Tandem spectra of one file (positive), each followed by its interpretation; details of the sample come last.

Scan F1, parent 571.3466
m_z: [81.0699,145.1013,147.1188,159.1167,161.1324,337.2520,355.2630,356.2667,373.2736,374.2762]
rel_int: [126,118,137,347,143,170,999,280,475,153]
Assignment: C30H51O10+; most likely C30H50O10 as [M+H]+. No structure assigned. Some main peaks are unassigned, so the spectrum may be mixed. Retention time: 3.6 min.

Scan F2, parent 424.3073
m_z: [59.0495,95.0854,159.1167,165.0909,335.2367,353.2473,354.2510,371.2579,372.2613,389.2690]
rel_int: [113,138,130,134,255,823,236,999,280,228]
ion: ["C3H7O+","C7H11+","C12H15+","C10H13O2+","C24H31O+ (H11NO4 lost)","C24H33O2+ (H9NO3 lost)",null,"C24H35O3+ (2 H2O + NH3 lost)",null,"C24H37O4+ (H2O + NH3 lost)"]
Assignment: C24H42NO5+; most likely C24H38O5 as [M+NH4]+. No structure assigned. This scan alone may not settle the call. Retention time: 3.7 min.
Chance of each structure for C24H38O5 [M+NH4]+: 3-alpha-7-beta-12-keto, CC(CCC(=O)O)C1CCC2C3C(O)CC4CC(O)CCC4(C)C3CC(=O)C12C, p=0.30; 3alpha,12beta-Dihydroxy-11-oxo-5beta-cholan-24-oic Acid, CC(CCC(=O)O)C1CCC2C3CCC4CC(O)CCC4(C)C3C(=O)C(O)C12C, p=0.09; CC(CCC(=O)O)C1CCC2C3OC(=O)CC4CC(O)CCC4(C)C3CCC12C, p=0.07; 3alpha,9alpha-Dihydroxy-11-oxo-5beta-cholan-24-oic Acid, CC(CCC(=O)O)C1CCC2C3CCC4CC(O)CCC4(C)C3(O)C(=O)CC12C, p=0.06; CC(CCC(=O)O)C1CCC2C3CCC4CC(O)CCC4(C)C3CC(=O)OC12C, p=0.05; something else, p=0.43

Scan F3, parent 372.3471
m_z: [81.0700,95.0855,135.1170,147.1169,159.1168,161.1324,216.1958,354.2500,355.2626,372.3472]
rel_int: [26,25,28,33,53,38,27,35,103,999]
ion: ["C6H9+","C7H11+","C10H15+","C11H15+","C12H15+","C12H17+","C12H26NO2+",null,null,"C22H46NO3+ precursor"]
Assignment: Ion formula probably C22H46NO3+. Retention time: 3.7 min.

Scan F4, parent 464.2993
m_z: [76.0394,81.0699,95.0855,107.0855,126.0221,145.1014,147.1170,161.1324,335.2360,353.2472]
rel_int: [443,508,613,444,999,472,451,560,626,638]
ion: ["C2H6NO2+","C6H9+","C7H11+","C8H11+",null,"C11H13+","C11H15+","C12H17+","C24H31O+","C24H33O2+"]
Assignment: C26H42NO6+; most likely C26H41NO6 as [M+H]+. No structure assigned. This scan alone may not settle the call. Retention time: 3.7 min.
Chance of each structure for C26H41NO6 [M+H]+: CC(CCC(=O)NCC(=O)O)C1CCC2C3C(O)CC4CC(O)CCC4(C)C3CC(=O)C12C (in silico), p=0.10; something else, p=0.90

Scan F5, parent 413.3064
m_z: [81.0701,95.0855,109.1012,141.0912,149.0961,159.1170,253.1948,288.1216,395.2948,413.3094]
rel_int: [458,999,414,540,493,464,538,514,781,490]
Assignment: Losses from the precursor: H2O to 395.2948. Low-mass fragments fit 159.1170 C12H15+, 109.1012 C8H13+, 95.0855 C7H11+, 81.0701 C6H9+. Retention time: 3.7 min.

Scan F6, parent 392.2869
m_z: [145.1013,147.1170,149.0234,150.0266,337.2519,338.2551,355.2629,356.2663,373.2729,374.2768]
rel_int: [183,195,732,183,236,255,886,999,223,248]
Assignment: Composition C24H39O4+; not identified further. Class: Steroids and steroid derivatives. The selected precursor is its M+1 isotope peak. Retention time: 3.7 min.

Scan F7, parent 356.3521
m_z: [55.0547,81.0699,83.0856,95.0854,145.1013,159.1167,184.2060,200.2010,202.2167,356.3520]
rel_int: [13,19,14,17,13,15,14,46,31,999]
ion: ["C4H7+","C6H9+","C6H11+","C7H11+",null,null,"C12H26N+","C12H26NO+","C12H28NO+","C22H46NO2+ precursor"]
Assignment: Ion formula probably C22H46NO2+. Retention time: 3.7 min.

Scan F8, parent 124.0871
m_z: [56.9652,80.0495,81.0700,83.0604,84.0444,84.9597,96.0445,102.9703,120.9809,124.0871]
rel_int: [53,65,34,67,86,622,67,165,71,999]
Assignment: Ion formula probably C6H10N3+. Retention time: 3.7 min.

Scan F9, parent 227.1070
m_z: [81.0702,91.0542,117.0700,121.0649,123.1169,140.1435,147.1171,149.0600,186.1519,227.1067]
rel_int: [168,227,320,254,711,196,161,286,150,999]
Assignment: Composition C15H15O2+; not identified further. This scan alone may not settle the call. Retention time: 3.6 min.

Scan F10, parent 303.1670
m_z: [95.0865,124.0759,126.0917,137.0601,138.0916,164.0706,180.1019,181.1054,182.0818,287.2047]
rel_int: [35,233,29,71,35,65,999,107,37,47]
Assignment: Tentative formulas, best first: C12H23N4O5+ (score 0.52, explains 80%). If right, neutral C12H22N4O5, [M+H]+. If C12H23N4O5+: peaks explained: 180.1019 C10H14NO2+, 164.0706 C9H10NO2+, 137.0601 C8H9O2+, 124.0759 C7H10NO+. Retention time: 3.7 min.

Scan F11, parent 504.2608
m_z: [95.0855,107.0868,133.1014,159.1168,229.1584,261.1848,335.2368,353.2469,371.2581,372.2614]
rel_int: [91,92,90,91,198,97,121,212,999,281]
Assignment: Composition C24H42NO8S+; not identified further. Retention time: 3.6 min.

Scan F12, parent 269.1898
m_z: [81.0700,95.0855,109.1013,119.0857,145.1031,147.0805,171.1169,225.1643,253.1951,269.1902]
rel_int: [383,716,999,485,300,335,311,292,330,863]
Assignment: Composition C19H25O+; not identified further. Retention time: 3.6 min.

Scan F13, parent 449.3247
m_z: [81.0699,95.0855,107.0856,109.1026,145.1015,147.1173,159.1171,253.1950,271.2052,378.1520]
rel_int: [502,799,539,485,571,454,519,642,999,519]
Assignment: Composition C27H45O5+; not identified further. This scan alone may not settle the call. Retention time: 3.7 min.

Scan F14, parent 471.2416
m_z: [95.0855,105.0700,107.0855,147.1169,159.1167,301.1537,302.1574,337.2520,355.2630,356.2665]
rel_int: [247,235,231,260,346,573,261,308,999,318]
ion: ["C7H11+","C8H9+","C8H11+","C11H15+","C12H15+",null,null,null,null,null]
Assignment: Ion formula probably C24H39O7S+. Class: Steroids and steroid derivatives. Retention time: 3.7 min.

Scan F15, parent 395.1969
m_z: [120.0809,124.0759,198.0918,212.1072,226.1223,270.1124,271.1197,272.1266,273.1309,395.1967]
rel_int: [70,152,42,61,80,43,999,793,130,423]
ion: ["C8H10N+","C7H10NO+","C13H12NO+","C14H14NO+","C15H16NO+","C16H16NO3+","C16H17NO3+•","C16H18NO3+",null,"C23H27N2O4+ precursor"]
Assignment: Ion formula probably C23H27N2O4+. Retention time: 3.7 min.

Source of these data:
Source: Mus musculus
MS platform: Q-Exactive
Preparation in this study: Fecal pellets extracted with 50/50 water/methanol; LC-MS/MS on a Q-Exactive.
Extract: 50/50 water/methanol
Material: feces
Treatment: room air control
Medium: high-fat diet
Cage: 4
Latitude and longitude as deposited: 32.84 N, 117.26 W
Genotype: LDLR knockout
Setting: On counter
Time: collection 10
Dose: 8 weeks
Title: Mouse Fecal Metabolites
Tags: Mouse, Fecal, Feces
Accession: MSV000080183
